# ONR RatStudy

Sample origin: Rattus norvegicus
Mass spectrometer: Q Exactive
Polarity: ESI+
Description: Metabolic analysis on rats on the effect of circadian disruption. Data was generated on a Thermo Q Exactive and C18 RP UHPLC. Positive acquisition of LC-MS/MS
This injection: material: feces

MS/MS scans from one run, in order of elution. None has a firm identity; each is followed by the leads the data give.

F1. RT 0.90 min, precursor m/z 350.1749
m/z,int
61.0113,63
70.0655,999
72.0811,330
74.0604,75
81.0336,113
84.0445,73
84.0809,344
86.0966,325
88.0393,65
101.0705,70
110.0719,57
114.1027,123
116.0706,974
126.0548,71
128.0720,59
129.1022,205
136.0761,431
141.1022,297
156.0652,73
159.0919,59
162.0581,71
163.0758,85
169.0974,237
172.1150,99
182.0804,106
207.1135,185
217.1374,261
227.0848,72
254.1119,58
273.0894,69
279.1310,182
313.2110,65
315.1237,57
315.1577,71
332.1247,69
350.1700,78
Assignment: Fragments with one fitting formula: 136.0761 C8H10NO+, 116.0706 C5H10NO2+, 84.0809 C5H10N+, 72.0811 C4H10N+, 70.0655 C4H8N+. Often a marker: 136.0761 (tyrosine immonium), 84.0809 (lysine or pipecolate immonium), 70.0655 (proline immonium); isomers are possible. Ranked ion formulas (unconfirmed): C14H28N3O5S+ (score 0.10, explains 96%).

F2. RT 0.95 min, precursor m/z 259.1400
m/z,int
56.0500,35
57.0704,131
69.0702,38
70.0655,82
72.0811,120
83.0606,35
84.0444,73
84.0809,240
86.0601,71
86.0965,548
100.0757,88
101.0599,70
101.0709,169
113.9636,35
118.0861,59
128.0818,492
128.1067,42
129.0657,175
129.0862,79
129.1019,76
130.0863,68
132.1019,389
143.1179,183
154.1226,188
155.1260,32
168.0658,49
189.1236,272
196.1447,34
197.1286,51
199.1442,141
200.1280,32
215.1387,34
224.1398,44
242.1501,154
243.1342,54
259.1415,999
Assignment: Fragments with one fitting formula: 129.0657 C5H9N2O2+, 101.0709 C4H9N2O+, 86.0965 C5H12N+, 84.0809 C5H10N+, 57.0704 C4H9+. Often a marker: 86.0965 (leucine or isoleucine immonium), 84.0809 (lysine or pipecolate immonium); isomers are possible. Ranked ion formulas (unconfirmed): C10H19N4O4+ (score 0.28, explains 92%).

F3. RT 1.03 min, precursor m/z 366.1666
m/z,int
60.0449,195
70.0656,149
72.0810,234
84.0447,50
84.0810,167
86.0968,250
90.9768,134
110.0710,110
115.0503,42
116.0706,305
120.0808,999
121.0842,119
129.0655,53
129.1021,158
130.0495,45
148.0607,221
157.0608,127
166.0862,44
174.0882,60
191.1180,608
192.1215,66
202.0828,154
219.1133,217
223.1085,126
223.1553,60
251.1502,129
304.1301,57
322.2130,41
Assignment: Peaks explained: 191.1180 C11H15N2O+, 148.0607 C5H10NO4+, 120.0808 C8H10N+, 116.0706 C5H10NO2+, 86.0968 C5H12N+, 72.0810 C4H10N+. Tentatively Ala-Phe-Glu, CC(N)C(=O)NC(Cc1ccccc1)C(=O)NC(CCC(=O)O)C(=O)O or a related isomer (C17H23N3O6, [M+H]+). Estimated probability 0.51.
Structure candidates for C17H23N3O6 [M+H]+, most likely first: 0.09 Ala-Phe-Glu, CC(N)C(=O)NC(Cc1ccccc1)C(=O)NC(CCC(=O)O)C(=O)O; 0.08 Phe-Ala-Glu, CC(NC(=O)C(N)Cc1ccccc1)C(=O)NC(CCC(=O)O)C(=O)O; 0.83 something else

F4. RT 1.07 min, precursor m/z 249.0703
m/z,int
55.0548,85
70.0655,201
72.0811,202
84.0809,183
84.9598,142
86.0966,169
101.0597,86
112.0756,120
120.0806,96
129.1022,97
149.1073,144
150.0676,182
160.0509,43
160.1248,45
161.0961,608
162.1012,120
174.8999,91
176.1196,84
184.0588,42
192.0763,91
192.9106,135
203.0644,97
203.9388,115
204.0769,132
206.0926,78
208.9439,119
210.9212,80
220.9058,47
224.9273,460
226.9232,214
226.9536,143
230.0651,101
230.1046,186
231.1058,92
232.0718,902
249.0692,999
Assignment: Neutral losses: CH2O2 to 203.0644. Fragments with one fitting formula: 120.0806 C8H10N+, 84.0809 C5H10N+, 70.0655 C4H8N+, 55.0548 C4H7+. Often a marker: 84.0809 (lysine or pipecolate immonium), 70.0655 (proline immonium); isomers are possible.

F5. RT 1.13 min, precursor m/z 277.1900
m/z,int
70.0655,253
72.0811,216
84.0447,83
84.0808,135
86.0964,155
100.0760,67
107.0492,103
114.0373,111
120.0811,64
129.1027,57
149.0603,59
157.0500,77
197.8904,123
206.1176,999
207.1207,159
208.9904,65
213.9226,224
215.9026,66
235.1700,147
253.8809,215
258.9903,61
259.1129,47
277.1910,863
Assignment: Peaks explained: 206.1176 C12H16NO2+, 72.0811 C4H10N+, 70.0655 C4H8N+. Ion formula probably C16H25N2O2+. Estimated probability 0.66.

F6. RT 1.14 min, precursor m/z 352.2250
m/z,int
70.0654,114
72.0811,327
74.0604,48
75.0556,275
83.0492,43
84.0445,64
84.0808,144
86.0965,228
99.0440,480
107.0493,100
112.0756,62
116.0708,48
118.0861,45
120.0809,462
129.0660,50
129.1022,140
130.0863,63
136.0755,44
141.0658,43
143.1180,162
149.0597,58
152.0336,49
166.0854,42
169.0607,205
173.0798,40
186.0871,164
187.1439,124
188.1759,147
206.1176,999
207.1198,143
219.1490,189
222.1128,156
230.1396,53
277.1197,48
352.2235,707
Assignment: Fragments with one fitting formula: 169.0607 C7H9N2O3+, 120.0809 C8H10N+, 86.0965 C5H12N+, 75.0556 C2H7N2O+, 72.0811 C4H10N+. Often a marker: 120.0809 (phenylalanine immonium), 86.0965 (leucine or isoleucine immonium); isomers are possible. Ranked ion formulas (unconfirmed): C18H30N3O4+ (score 0.48, explains 96%); C23H30NO2+ (score 0.34, explains 55%).

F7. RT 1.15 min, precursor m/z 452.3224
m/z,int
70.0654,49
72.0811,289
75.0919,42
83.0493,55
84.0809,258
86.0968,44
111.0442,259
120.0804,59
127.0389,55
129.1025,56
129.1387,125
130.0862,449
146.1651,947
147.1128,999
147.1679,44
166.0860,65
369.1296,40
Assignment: Fragments with one fitting formula: 147.1128 C6H15N2O2+, 146.1651 C7H20N3+, 129.1387 C7H17N2+, 84.0809 C5H10N+, 72.0811 C4H10N+. Often a marker: 84.0809 (lysine or pipecolate immonium); isomers are possible. Ranked ion formulas (unconfirmed): C23H42N5O4+ (score 0.13, explains 92%).

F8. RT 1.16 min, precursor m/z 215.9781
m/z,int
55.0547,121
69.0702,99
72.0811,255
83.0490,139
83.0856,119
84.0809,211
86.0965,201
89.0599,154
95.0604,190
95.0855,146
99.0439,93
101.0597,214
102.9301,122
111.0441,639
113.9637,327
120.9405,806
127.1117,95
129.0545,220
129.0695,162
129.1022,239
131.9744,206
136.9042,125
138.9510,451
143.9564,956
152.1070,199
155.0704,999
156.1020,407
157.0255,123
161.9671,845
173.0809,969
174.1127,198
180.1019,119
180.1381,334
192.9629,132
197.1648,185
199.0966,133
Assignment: No confident match or formula.

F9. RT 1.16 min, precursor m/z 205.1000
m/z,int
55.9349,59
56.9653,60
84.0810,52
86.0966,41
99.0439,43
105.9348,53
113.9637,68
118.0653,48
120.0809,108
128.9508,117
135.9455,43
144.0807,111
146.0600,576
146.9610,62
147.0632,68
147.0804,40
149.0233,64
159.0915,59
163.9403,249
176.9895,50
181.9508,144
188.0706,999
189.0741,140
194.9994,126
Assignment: Fragments with one fitting formula: 84.0810 C5H10N+.

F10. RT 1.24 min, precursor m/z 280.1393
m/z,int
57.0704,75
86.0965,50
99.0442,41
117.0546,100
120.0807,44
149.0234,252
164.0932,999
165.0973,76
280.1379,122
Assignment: Fragment formulas: 164.0932 C7H10N5+, 149.0234 C8H5O3+. Ion C12H18N5O3+, likely [M+H]+ of C12H17N5O3; structure open. Estimated probability 0.76.

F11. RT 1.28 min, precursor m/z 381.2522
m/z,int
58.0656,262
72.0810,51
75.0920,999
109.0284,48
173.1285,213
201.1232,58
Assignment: Fragments with one fitting formula: 75.0920 C3H11N2+, 72.0810 C4H10N+, 58.0656 C3H8N+.

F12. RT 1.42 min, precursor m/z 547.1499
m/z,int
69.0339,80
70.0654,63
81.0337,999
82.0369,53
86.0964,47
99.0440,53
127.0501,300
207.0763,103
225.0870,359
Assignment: Fragments with one fitting formula: 127.0501 C5H7N2O2+, 81.0337 C5H5O+, 70.0654 C4H8N+, 69.0339 C4H5O+.

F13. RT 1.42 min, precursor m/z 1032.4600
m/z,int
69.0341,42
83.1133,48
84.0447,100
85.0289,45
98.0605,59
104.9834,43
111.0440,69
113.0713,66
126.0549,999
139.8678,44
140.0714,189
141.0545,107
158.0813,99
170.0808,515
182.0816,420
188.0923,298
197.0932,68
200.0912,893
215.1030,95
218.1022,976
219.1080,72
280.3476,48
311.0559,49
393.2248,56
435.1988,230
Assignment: Fragments with one fitting formula: 140.0714 C7H10NO2+, 113.0713 C5H9N2O+, 98.0605 C5H8NO+, 84.0447 C4H6NO+.

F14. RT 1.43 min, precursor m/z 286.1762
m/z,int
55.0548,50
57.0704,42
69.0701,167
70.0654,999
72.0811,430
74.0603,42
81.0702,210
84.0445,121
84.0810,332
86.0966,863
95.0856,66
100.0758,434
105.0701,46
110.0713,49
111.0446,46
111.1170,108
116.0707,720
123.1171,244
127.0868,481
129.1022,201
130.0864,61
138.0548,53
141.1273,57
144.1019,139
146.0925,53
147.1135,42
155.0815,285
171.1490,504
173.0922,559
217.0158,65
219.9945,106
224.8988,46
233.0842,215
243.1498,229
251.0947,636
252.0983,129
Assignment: Ion C13H24N3O4+, likely [M+H]+ of C13H23N3O4; structure open. Likely class: Carboxylic acids and derivatives. This scan alone may not settle the call. Estimated probability 0.88.
Structure candidates for C13H23N3O4 [M+H]+, most likely first: 0.31 Gly-Ile-Pro, CCC(C)C(NC(=O)CN)C(=O)N1CCCC1C(=O)O; 0.69 something else

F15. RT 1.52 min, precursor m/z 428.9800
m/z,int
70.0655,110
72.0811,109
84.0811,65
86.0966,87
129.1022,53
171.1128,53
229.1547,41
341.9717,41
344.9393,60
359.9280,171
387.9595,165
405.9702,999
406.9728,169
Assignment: Likely inorganic or metal-containing ion. Estimated probability 0.80.

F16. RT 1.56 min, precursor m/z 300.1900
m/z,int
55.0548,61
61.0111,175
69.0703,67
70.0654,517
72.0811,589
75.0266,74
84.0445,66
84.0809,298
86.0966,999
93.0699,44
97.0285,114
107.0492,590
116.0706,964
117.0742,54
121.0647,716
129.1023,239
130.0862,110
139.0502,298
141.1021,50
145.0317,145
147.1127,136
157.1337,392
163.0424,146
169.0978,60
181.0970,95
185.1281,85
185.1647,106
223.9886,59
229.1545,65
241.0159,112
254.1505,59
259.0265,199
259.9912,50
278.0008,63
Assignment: Ion formula probably C14H26N3O4+. This scan alone may not settle the call. Estimated probability 0.66.
Structure candidates for C14H25N3O4 [M+H]+, most likely first: 0.11 Ala-Ile-Pro, CCC(C)C(NC(=O)C(C)N)C(=O)N1CCCC1C(=O)O; 0.04 Ile-Ala-Pro, CCC(C)C(N)C(=O)NC(C)C(=O)N1CCCC1C(=O)O; 0.03 Leu-Ala-Pro, CC(C)CC(N)C(=O)NC(C)C(=O)N1CCCC1C(=O)O; 0.82 something else
